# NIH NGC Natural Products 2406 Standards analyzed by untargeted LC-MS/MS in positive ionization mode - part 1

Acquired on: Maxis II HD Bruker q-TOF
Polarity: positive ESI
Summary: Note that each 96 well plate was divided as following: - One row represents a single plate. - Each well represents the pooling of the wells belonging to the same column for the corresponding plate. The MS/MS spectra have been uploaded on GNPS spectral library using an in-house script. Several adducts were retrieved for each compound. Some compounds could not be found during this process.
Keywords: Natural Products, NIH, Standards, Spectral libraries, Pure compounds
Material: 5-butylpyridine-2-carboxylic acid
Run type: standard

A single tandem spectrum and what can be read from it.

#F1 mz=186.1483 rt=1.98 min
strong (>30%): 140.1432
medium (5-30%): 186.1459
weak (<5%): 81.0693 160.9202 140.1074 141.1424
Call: Ion C10H20NO2+, likely [M+H]+ of C10H19NO2; structure open. Estimated probability 0.77.
Fragment ions: m/z 81.0693 C6H9+; m/z 140.1432 C9H18N+
